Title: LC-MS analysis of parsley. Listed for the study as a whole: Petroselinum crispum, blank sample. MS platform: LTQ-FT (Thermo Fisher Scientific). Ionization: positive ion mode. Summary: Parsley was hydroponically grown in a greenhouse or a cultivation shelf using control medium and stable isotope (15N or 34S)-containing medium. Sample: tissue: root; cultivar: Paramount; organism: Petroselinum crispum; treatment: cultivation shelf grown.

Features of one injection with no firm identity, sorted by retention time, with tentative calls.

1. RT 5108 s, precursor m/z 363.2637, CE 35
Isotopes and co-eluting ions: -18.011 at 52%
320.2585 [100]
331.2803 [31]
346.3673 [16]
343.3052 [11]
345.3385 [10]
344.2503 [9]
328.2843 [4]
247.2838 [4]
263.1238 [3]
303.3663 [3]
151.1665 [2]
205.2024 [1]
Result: Tentative composition C21H35N2O3+. Confidence 0.79.
Peak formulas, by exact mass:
  m/z 320.2585 C20H34NO2+

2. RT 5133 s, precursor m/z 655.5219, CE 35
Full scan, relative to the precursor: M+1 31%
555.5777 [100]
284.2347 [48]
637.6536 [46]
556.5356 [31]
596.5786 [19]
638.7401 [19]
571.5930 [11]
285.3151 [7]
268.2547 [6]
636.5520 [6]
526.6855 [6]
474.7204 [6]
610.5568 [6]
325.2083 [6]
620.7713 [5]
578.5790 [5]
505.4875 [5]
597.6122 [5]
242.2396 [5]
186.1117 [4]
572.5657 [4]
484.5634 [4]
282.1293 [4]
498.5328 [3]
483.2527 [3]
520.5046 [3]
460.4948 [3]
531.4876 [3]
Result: Likely inorganic or metal-containing ion. Confidence 0.65.

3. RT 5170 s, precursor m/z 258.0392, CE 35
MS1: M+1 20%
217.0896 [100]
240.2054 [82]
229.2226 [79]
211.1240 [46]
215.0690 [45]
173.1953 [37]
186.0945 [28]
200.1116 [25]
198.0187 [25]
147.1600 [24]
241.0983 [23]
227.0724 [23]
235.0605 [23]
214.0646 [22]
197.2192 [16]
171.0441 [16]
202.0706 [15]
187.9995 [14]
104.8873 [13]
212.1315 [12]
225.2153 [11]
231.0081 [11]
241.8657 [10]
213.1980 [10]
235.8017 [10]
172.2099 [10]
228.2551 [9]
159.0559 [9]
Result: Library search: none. Formula: undetermined. Neutral losses: C2H4O2 to 198.0187.

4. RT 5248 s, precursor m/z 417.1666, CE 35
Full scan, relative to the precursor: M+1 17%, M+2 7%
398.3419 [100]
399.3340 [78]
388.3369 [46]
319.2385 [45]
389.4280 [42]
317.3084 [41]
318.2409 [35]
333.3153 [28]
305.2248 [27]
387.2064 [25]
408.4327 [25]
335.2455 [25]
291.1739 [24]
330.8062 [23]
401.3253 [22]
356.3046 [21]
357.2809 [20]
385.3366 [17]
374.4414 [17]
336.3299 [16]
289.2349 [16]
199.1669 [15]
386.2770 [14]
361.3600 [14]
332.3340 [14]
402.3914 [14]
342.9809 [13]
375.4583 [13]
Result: Tentative composition C21H30KO6+. Another ion of the same compound would help confirm this. Some main peaks are unassigned, so the spectrum may be mixed.

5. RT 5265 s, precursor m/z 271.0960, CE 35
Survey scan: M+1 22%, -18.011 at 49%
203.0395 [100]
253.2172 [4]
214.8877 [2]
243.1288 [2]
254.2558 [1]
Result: Ion formula C16H15O4+; adduct and structure open. A better scan would help confirm this. Some main peaks are unassigned, so the spectrum may be mixed.

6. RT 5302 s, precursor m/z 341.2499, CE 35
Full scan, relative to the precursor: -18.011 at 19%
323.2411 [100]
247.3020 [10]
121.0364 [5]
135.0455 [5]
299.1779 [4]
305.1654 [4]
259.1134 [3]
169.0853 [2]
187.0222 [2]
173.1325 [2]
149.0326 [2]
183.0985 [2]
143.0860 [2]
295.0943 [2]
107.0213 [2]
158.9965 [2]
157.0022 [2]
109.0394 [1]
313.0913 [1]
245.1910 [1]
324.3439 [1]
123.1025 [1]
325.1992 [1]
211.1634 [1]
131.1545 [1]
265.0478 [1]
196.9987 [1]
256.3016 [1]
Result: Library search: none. Formula candidates: C20H37O2S+, score 0.09.

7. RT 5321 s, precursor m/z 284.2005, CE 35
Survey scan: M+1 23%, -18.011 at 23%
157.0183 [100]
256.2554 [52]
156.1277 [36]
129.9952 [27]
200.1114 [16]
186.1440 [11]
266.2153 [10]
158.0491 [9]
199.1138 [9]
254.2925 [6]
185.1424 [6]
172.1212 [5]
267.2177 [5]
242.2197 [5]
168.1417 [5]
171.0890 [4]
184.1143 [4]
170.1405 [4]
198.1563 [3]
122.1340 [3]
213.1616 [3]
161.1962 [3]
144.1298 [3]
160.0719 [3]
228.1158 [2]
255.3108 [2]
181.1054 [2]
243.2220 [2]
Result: Tentative composition C19H26NO+. A better scan would help confirm this. Some main peaks are unassigned, so the spectrum may be mixed.

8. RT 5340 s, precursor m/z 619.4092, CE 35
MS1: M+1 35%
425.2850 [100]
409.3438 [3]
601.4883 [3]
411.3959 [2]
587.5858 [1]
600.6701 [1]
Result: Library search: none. Formula candidates: C38H55N2O5+, score 0.20.

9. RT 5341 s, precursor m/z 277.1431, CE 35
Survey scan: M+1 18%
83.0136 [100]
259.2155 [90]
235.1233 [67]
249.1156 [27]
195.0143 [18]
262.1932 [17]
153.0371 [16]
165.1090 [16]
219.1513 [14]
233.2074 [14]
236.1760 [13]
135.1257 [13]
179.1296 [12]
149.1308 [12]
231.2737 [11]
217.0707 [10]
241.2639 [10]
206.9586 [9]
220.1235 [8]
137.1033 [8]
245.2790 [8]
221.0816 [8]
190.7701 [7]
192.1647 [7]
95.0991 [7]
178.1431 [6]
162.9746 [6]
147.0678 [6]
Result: Tentative composition C16H21O4+. Another ion of the same compound would help confirm this. Some main peaks are unassigned, so the spectrum may be mixed.

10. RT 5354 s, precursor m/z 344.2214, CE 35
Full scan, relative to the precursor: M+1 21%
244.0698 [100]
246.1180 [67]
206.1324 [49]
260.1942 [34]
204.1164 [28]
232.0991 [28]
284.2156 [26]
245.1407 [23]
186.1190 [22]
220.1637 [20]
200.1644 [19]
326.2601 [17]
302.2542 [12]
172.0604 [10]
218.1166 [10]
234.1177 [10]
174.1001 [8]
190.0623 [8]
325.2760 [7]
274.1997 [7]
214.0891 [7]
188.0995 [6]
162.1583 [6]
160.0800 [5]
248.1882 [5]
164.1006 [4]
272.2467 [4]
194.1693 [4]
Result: Tentative composition C21H30NO3+. A better scan would help confirm this. Some main peaks are unassigned, so the spectrum may be mixed.

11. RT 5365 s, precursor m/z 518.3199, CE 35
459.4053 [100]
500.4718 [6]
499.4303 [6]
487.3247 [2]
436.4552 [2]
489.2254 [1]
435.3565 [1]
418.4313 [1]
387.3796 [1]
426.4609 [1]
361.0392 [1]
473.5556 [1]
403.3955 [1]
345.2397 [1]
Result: Tentative composition C24H50NNaO7P+. Another ion of the same compound would help confirm this. Some main peaks are unassigned, so the spectrum may be mixed. The spectrum may be mixed.

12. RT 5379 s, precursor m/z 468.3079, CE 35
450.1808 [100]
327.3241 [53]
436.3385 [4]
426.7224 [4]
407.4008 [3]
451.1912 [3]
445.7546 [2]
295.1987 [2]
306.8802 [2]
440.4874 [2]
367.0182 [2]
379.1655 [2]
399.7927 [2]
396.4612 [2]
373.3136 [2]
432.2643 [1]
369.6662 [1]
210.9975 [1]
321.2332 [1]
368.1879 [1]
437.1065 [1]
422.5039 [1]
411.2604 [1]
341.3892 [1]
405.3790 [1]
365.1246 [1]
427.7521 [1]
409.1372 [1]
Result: Tentative composition C22H47NO7P+. Some main peaks are unassigned, so the spectrum may be mixed.

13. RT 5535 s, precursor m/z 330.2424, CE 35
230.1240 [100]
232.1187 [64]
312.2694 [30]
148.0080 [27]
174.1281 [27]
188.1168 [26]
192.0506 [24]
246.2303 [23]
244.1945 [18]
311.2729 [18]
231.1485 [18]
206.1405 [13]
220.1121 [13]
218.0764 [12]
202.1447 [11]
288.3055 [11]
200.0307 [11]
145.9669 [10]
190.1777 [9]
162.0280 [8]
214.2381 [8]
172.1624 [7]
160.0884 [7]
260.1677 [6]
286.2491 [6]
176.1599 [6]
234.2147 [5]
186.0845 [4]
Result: Tentative composition C21H32NO2+. A better scan would help confirm this. Some main peaks are unassigned, so the spectrum may be mixed.

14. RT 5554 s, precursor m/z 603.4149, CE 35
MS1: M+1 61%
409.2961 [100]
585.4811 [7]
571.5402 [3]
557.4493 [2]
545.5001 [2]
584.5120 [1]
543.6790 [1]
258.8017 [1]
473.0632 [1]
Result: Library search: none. Formula candidates: C38H55N2O4+, score 0.26.

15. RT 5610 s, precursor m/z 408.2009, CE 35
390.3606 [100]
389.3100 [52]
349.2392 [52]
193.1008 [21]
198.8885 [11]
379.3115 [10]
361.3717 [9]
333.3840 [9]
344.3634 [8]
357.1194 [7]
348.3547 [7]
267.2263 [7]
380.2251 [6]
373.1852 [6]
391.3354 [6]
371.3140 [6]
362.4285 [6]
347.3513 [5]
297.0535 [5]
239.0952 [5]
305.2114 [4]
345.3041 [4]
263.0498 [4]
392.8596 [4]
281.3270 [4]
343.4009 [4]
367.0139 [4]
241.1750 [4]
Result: Tentative composition C21H30NO7+. Another ion of the same compound would help confirm this. Some main peaks are unassigned, so the spectrum may be mixed.

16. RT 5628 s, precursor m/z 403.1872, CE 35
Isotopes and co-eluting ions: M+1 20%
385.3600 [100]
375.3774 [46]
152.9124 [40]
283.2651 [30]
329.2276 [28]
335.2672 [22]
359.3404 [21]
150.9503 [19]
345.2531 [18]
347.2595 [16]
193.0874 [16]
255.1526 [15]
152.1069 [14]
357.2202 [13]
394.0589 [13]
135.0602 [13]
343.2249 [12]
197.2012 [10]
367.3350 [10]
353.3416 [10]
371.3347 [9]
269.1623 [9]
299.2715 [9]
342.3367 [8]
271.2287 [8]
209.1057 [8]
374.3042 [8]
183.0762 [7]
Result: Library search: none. Formula: undetermined. By mass alone: 152.1069 C9H14NO+.

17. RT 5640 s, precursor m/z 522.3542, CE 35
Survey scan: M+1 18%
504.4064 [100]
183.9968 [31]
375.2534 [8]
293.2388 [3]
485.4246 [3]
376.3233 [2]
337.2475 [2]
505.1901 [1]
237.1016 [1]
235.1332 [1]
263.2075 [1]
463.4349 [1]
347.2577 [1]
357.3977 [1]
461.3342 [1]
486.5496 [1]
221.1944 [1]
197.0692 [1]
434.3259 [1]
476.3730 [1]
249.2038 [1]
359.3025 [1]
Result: Tentative composition C26H53NO7P+. A better scan would help confirm this. Some main peaks are unassigned, so the spectrum may be mixed.

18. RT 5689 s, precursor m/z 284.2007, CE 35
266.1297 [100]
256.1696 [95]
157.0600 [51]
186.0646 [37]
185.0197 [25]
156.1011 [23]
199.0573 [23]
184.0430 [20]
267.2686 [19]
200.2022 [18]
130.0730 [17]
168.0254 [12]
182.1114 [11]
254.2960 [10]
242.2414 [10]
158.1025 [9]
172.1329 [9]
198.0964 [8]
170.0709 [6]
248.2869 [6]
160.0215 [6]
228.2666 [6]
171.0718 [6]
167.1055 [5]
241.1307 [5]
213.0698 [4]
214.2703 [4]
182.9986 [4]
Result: Tentative composition C19H26NO+. A better scan would help confirm this. Some main peaks are unassigned, so the spectrum may be mixed.

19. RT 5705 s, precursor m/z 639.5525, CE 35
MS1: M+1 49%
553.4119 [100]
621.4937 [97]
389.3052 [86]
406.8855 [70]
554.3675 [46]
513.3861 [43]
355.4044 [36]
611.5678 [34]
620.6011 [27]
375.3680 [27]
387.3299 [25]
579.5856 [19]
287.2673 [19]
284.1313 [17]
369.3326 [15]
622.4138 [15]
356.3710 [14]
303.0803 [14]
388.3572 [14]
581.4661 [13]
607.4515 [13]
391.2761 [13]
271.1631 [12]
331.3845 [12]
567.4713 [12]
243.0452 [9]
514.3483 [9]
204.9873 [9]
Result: Tentative composition C39H75O6+. A better scan would help confirm this. Some main peaks are unassigned, so the spectrum may be mixed.
